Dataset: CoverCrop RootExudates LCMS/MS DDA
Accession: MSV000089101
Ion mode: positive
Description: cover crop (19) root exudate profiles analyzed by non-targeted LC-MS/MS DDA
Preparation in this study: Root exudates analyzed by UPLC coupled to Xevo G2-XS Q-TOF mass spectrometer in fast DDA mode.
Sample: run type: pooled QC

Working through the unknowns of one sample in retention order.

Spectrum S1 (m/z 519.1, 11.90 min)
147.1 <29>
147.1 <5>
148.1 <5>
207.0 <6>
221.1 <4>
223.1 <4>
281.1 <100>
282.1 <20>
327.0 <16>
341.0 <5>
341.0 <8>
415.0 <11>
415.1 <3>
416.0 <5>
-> Likely siloxane background ion.

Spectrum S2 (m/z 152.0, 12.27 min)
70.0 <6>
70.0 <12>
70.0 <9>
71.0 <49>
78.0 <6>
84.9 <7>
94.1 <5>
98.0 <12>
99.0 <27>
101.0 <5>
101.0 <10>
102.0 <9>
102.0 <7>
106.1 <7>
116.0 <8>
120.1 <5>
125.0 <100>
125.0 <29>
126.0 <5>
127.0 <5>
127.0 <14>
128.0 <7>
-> Likely inorganic or metal-containing ion.

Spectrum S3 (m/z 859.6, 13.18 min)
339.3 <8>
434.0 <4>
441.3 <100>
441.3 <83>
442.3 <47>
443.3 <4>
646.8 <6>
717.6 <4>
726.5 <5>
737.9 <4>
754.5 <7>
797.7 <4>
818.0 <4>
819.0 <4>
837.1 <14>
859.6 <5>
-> Composition C52H84NaO8+; not identified further. A better scan would help confirm this.

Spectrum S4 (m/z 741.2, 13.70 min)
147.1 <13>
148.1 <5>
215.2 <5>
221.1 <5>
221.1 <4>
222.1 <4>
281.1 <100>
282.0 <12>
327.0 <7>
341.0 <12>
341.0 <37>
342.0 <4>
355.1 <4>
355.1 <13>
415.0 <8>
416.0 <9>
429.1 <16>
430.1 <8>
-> Likely siloxane background ion.

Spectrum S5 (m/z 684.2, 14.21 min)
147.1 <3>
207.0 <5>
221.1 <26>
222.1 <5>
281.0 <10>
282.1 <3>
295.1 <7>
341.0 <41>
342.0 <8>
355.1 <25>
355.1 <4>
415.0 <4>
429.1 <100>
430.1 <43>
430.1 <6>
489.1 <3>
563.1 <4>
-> Likely siloxane background ion.

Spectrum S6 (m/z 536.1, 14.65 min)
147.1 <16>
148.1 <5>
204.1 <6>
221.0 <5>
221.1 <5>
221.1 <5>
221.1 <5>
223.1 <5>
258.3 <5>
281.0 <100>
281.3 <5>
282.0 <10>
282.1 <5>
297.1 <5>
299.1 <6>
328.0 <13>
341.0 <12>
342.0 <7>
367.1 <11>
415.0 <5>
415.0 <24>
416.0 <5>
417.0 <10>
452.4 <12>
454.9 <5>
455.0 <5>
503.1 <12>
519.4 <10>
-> Likely siloxane background ion. A better scan would help confirm this.

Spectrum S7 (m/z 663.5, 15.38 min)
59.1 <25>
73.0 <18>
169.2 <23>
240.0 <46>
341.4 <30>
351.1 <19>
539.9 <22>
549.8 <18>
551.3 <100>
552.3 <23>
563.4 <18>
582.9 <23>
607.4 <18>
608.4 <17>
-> Ion formula probably C42H64O4P+. A better scan would help confirm this.

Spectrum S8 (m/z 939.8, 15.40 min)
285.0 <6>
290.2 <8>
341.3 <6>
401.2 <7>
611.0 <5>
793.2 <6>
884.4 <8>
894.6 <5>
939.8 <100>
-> Ion formula probably C63H103O5+. A better scan would help confirm this.

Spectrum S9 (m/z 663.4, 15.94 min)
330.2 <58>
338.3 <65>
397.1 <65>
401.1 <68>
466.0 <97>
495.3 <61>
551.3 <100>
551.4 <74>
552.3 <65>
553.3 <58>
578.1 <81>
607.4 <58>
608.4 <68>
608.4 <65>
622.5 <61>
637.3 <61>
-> Ion formula probably C42H64O4P+. A better scan would help confirm this.

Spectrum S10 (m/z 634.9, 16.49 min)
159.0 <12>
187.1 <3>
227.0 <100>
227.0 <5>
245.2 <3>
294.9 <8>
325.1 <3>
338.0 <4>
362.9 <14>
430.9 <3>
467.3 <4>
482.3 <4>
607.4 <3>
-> Likely inorganic or metal-containing ion.

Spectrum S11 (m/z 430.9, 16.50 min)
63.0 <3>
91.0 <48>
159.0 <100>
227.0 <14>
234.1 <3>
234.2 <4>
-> Probably not a sample metabolite as such: salt cluster ion, C3H6O11S2F3Na4+.

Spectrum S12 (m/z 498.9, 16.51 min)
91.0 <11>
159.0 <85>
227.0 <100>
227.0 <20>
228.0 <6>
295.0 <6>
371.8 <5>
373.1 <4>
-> Likely inorganic or metal-containing ion.

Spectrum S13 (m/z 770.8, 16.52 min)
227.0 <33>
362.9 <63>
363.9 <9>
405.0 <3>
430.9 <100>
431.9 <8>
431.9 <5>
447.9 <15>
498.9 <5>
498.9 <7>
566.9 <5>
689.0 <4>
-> Probably not a sample metabolite as such: salt cluster ion, C11H7O18F6Na10+.

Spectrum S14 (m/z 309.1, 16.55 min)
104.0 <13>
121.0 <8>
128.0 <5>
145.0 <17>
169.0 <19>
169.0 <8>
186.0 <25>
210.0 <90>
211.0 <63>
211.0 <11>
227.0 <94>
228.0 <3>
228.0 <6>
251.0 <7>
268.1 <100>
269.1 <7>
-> Likely inorganic or metal-containing ion. A better scan would help confirm this.

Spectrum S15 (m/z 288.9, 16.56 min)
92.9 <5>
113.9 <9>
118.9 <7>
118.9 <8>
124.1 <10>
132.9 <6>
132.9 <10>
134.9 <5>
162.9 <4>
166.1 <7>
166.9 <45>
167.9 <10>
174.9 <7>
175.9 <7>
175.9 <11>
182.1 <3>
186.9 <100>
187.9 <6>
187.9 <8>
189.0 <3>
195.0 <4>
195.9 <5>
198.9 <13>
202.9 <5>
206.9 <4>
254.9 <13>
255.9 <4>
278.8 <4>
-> Likely inorganic or metal-containing ion.

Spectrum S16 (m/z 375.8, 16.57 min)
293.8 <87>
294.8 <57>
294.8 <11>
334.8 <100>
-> Likely inorganic or metal-containing ion.

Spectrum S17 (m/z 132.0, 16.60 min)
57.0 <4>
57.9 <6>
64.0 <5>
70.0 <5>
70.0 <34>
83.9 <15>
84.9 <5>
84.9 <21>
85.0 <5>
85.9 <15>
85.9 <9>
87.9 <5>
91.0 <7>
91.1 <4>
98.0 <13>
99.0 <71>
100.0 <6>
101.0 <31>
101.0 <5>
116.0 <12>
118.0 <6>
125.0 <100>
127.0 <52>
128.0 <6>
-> Likely inorganic or metal-containing ion.

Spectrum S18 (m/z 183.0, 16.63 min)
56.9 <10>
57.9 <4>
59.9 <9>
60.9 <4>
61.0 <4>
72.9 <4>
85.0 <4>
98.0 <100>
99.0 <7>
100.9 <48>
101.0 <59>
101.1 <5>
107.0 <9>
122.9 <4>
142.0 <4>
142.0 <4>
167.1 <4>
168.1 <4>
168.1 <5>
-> Likely inorganic or metal-containing ion.

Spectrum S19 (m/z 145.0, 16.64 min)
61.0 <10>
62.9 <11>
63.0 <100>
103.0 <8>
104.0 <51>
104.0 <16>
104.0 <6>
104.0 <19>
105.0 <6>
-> Likely inorganic or metal-containing ion.
